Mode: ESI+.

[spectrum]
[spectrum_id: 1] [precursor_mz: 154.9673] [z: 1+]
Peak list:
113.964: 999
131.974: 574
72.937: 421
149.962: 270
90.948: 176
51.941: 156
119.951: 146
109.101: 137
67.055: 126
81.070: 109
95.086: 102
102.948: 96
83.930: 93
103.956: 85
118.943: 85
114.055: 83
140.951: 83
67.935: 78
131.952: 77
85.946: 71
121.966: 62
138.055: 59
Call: Likely inorganic or metal-containing ion. Eluted at 6 s.

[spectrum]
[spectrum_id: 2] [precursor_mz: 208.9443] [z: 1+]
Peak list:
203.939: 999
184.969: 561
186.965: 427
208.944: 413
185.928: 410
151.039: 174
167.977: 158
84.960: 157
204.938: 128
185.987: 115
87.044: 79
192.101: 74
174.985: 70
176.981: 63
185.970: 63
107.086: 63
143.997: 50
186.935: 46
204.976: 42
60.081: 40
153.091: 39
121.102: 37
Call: Likely inorganic or metal-containing ion. Eluted at 7 s.

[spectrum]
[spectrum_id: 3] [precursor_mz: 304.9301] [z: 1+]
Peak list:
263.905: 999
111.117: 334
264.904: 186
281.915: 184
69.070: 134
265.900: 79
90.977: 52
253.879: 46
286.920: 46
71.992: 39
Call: Likely inorganic or metal-containing ion. Eluted at 7 s.

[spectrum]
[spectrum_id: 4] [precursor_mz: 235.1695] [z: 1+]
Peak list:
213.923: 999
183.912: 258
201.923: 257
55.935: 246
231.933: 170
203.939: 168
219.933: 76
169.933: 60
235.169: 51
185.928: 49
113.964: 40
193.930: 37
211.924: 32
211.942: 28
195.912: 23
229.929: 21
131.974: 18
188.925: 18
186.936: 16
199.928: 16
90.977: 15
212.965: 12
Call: Ion formula probably C15H23O2+. This spectrum alone may not be enough to confirm it. Much of the strong signal is not assigned to this ion. Eluted at 5 s.

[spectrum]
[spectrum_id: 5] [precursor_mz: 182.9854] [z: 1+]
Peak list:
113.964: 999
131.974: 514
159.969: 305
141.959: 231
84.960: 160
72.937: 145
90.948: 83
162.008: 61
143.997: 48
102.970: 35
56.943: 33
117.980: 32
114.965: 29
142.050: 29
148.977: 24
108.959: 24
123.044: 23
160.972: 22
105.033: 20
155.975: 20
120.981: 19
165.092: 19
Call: Likely inorganic or metal-containing ion. Eluted at 14 s.

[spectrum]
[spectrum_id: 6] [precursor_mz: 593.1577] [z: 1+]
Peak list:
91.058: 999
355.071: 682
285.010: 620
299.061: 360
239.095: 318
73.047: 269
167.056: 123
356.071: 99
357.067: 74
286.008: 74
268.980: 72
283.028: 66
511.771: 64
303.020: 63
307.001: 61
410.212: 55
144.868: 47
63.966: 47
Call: Likely siloxane background ion. Eluted at 4 s.

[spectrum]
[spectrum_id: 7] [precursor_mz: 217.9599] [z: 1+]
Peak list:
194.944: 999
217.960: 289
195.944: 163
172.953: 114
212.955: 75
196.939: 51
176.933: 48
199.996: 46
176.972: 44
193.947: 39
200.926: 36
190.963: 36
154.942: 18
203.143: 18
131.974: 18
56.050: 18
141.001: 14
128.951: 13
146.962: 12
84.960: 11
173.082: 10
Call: Likely inorganic or metal-containing ion. Eluted at 16 s.

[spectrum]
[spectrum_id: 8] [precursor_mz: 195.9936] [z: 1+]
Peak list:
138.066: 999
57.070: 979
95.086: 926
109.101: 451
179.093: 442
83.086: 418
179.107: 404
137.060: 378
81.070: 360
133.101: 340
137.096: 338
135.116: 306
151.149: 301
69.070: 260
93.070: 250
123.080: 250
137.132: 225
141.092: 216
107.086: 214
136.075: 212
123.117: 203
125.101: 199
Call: No confident formula. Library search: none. Eluted at 4 s.

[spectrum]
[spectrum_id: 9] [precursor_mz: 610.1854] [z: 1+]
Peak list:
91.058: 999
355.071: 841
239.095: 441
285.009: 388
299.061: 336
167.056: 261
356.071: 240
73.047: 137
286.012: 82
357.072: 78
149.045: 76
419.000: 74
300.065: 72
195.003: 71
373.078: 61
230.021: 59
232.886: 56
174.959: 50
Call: Likely siloxane background ion. Eluted at 8 s.

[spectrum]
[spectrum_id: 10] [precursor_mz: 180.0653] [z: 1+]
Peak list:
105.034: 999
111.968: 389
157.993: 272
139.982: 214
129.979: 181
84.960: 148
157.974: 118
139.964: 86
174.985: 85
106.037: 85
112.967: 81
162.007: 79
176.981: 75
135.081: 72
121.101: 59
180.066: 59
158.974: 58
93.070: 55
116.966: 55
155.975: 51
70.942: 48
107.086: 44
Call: The ion is C9H10NO3+. Much of the strong signal is not assigned to this ion. Eluted at 11 s.

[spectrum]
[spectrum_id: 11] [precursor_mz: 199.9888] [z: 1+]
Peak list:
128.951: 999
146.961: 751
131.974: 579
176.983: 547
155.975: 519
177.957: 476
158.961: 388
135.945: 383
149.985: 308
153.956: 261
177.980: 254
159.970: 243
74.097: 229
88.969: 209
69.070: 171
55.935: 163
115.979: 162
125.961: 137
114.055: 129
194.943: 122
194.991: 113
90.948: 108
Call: Likely inorganic or metal-containing ion. Eluted at 7 s.

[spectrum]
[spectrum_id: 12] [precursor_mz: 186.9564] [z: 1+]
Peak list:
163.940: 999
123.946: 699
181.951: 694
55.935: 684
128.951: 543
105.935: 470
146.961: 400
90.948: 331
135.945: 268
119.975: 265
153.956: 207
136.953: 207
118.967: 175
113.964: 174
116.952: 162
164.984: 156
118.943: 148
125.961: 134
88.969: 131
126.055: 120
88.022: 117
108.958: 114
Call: Likely inorganic or metal-containing ion. Eluted at 5 s.

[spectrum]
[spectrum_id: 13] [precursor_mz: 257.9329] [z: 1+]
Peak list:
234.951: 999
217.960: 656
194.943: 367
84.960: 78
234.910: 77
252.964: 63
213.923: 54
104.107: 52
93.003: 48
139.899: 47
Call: Likely inorganic or metal-containing ion. Eluted at 9 s.

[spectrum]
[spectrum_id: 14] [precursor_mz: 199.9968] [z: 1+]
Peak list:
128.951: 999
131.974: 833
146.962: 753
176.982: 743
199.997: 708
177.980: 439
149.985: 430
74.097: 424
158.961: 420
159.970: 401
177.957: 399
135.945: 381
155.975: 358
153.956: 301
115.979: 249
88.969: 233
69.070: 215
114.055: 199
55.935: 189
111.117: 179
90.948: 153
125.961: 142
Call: Likely inorganic or metal-containing ion. Eluted at 16 s.

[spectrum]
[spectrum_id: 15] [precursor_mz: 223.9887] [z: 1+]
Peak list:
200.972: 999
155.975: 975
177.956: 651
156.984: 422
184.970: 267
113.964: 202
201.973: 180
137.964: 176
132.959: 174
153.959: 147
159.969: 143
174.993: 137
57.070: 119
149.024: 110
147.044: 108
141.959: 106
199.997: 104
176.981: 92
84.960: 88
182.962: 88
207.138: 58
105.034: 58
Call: Likely inorganic or metal-containing ion. Eluted at 14 s.

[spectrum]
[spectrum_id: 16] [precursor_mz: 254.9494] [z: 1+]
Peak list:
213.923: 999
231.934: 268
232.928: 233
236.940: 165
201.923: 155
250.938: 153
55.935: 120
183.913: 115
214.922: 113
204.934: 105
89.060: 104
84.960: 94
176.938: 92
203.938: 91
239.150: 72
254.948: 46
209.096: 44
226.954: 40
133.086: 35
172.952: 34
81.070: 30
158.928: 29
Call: Likely inorganic or metal-containing ion. Eluted at 16 s.

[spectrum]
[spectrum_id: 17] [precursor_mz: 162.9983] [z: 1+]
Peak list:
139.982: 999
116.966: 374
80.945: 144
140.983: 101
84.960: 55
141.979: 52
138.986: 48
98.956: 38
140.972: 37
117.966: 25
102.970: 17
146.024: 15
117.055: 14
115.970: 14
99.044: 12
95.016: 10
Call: Likely inorganic or metal-containing ion. Eluted at 6 s.

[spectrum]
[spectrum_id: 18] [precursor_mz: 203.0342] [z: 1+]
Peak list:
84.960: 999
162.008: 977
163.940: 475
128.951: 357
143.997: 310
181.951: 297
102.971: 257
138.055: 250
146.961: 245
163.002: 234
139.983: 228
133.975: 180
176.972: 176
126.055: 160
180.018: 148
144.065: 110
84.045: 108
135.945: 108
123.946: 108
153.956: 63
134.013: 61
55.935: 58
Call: By mass alone: 84.045 C4H6NO+. No confident formula. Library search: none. Eluted at 13 s.

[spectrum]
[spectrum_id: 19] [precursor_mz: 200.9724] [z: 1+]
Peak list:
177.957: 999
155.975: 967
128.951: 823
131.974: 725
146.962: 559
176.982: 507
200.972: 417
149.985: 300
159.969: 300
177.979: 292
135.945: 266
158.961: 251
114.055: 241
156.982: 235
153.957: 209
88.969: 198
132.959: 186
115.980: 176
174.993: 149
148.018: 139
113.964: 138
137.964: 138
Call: Precursor loses C2H2O to 158.961, CO2 to 156.982. No confident formula. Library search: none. Eluted at 6 s.

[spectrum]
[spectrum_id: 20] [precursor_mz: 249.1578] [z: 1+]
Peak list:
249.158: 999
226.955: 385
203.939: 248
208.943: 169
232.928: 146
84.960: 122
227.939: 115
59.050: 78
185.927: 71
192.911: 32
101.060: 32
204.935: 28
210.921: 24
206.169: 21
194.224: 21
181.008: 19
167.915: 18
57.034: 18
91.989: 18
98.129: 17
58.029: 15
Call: The ion is C12H22N2NaO2+. Another ion of the same compound would help confirm this. Much of the strong signal is not assigned to this ion. Eluted at 9 s.

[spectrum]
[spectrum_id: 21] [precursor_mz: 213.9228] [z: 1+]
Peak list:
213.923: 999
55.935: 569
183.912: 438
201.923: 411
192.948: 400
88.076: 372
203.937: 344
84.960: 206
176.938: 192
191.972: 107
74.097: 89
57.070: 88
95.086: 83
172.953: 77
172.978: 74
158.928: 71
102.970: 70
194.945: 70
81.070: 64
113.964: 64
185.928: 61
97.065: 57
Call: Likely inorganic or metal-containing ion. Eluted at 3 s.

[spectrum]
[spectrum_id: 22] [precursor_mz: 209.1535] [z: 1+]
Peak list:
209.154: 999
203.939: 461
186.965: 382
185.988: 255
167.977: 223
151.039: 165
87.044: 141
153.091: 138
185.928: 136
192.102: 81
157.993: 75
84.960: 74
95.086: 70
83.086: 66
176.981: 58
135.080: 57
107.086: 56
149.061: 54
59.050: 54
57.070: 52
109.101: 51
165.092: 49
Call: Likely formula C13H20O2 ([M+H]+, ion C13H21O2+). Much of the strong signal is not assigned to this ion. Eluted at 11 s.

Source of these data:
Instrument: Q Exactive
Preparation in this study: C18 reversed-phase UHPLC, Thermo Q Exactive, positive mode LC-MS/MS.
Sample: method: C18 RP UHPLC, positive LC-MS/MS, Q Exactive; run type: standard; material: standard mix
Project: Kulomo-related molecule 94NPD1
Repository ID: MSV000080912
